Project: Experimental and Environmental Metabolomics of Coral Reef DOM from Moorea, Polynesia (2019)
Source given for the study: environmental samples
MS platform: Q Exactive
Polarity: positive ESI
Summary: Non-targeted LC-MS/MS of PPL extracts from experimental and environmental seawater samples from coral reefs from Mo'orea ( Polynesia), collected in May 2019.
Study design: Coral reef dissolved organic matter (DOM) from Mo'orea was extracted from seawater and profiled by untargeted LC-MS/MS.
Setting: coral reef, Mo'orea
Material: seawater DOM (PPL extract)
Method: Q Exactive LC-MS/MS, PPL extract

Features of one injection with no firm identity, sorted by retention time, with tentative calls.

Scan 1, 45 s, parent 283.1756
Large [above 15% of base peak]: [89.0598, 133.0861, 265.1198, 266.1010]
Small [below 15%]: [111.0441, 177.1139, 237.1259, 238.1076, 247.1106, 265.1562]
Call: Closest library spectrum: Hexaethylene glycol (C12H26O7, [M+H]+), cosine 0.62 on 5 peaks; too weak to name it. Ranked ion formulas (unconfirmed): C12H27O7+ (44% of fragment height). By mass alone: 133.0861 C6H13O3+, 89.0598 C4H9O2+. Commonly read as 133.0861 (polyethylene glycol unit), 89.0598 (polyethylene glycol unit), though other structures fit.

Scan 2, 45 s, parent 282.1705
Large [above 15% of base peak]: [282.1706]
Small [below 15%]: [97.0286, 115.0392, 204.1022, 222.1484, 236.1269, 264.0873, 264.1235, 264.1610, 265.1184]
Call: The ion is C15H24NO4+. This scan alone may not settle the call.

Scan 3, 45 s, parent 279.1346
Large [above 15% of base peak]: [147.0918 [C9H11N2+], 149.0235 [C8H5O3+], 261.1241 [C14H17N2O3+ (loss of H2O)], 279.1356 [C14H19N2O4+ (precursor)]]
Small [below 15%]: [85.0286 [C4H5O2+], 87.0442 [C4H7O2+], 127.0391 [C6H7O3+], 233.1307, 235.1450 [C13H19N2O2+ (loss of CO2)], 261.1600]
Call: Likely formula C14H18N2O4 ([M+H]+, ion C14H19N2O4+). Estimated probability 0.76.

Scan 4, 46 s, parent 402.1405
Large [above 15% of base peak]: [101.0597 [C5H9O2+], 111.0441 [C6H7O2+], 112.0475, 129.0546 [C6H9O3+], 147.0653 [C6H11O4+], 201.1121 [C10H17O4+], 202.1156, 321.0975 [C16H17O7+ (loss of CH7NO3)], 349.0918 [C17H17O8+ (loss of 2 H2O + NH3)], 367.1034 [C17H19O9+ (loss of H2O + NH3)]]
Call: Likely formula C17H20O10 ([M+NH4]+, ion C17H24NO10+). Estimated probability 0.89.

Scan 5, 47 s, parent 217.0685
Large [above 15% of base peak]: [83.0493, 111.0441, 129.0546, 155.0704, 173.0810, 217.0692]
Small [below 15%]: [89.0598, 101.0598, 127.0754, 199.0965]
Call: The ion is C7H14NaO6+. This scan alone may not settle the call.

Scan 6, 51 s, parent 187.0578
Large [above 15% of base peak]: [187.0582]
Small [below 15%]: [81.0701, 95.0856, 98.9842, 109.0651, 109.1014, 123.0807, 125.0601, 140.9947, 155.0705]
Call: Likely formula C6H12O5 ([M+Na]+, ion C6H12NaO5+).

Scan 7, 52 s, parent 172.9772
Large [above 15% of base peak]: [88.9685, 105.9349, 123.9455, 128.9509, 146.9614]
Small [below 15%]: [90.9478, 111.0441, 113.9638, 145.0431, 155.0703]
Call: Reads as inorganic or metal-containing ion. Estimated probability 0.80.

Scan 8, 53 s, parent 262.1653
Large [above 15% of base peak]: [97.0285 [C5H5O2+], 99.0442 [C5H7O2+], 126.0551 [C6H8NO2+], 139.0751 [C8H11O2+], 168.0659, 170.0622, 181.0857 [C10H13O3+ (loss of C2H11NO2)], 216.1026, 244.0971, 244.1363]
Call: Likely formula C12H23NO5 ([M+H]+, ion C12H24NO5+). This scan alone may not settle the call. Estimated probability 0.74.

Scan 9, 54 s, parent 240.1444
Large [above 15% of base peak]: [85.0285 [C4H5O2+], 99.0441 [C5H7O2+], 109.0285 [C6H5O2+], 111.0441 [C6H7O2+], 125.0599 [C7H9O2+], 127.0391 [C6H7O3+], 155.0341, 169.0498, 187.0603, 205.0710]
Call: Best ion formula, uncertain: C9H22NO6+. This spectrum alone may not be enough to confirm it. Estimated probability 0.60.

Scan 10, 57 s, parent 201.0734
Large [above 15% of base peak]: [83.0493 [C5H7O+], 101.0597 [C5H9O2+], 111.0441 [C6H7O2+ (loss of CH7NaO3)], 129.0546 [C6H9O3+ (loss of CH5NaO2)], 147.0652 [C6H11O4+ (loss of CH3NaO)], 201.0734 [C7H14NaO5+ (precursor)]]
Small [below 15%]: [95.0492 [C6H7O+], 137.0596, 173.0929, 183.1016]
Call: Likely formula C7H14O5 ([M+Na]+, ion C7H14NaO5+). This scan alone may not settle the call. Estimated probability 0.73.

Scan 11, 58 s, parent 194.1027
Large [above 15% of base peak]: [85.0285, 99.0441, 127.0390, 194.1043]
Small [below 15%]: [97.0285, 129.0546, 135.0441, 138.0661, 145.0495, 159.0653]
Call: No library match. No confident formula. Mass differences fit H2O + NH3 to 159.0653. By mass alone: 138.0661 C6H8N3O+.

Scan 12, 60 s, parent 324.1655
Large [above 15% of base peak]: [85.0286 [C4H5O2+], 87.0441 [C4H7O2+], 98.0602 [C5H8NO+], 111.0442 [C6H7O2+], 112.0506, 130.0864 [C6H12NO2+], 146.0814 [C6H12NO3+], 274.1295 [C12H20NO6+ (loss of CH6O2)], 292.1396 [C12H22NO7+ (loss of CH4O)], 306.1556 [C13H24NO7+ (loss of H2O)]]
Call: Likely formula C13H25NO8 ([M+H]+, ion C13H26NO8+). This scan alone may not settle the call. Estimated probability 0.89.

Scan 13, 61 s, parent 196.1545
Large [above 15% of base peak]: [75.0443 [C3H7O2+], 85.0286 [C4H5O2+], 87.0442 [C4H7O2+], 101.0598 [C5H9O2+ (loss of C3H13NO2)], 129.0547, 147.0652]
Small [below 15%]: [97.0285, 99.0441 [C5H7O2+ (loss of C3H15NO2)], 164.0565, 178.0857]
Call: Likely formula C8H18O4 ([M+NH4]+, ion C8H22NO4+). Estimated probability 0.85.

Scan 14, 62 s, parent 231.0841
Large [above 15% of base peak]: [231.0841 [C8H16NaO6+ (precursor)]]
Small [below 15%]: [83.0494 [C5H7O+], 109.0649 [C7H9O+], 111.0443 [C6H7O2+], 126.0548, 128.0707, 130.1225, 185.1327, 199.0583 [C7H12NaO5+ (loss of CH4O)], 213.1257]
Call: Likely formula C8H16O6 ([M+Na]+, ion C8H16NaO6+). Estimated probability 0.86.

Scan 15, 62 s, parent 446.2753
Large [above 15% of base peak]: [85.0286 [C4H5O2+], 97.0285 [C5H5O2+], 115.0390 [C5H7O3+], 127.0392 [C6H7O3+], 133.0496 [C5H9O4+], 211.0592, 229.0693, 265.0917 [C10H17O8+], 393.0765, 411.0854]
Call: Best ion formula, uncertain: C22H40NO8+. Estimated probability 0.52.
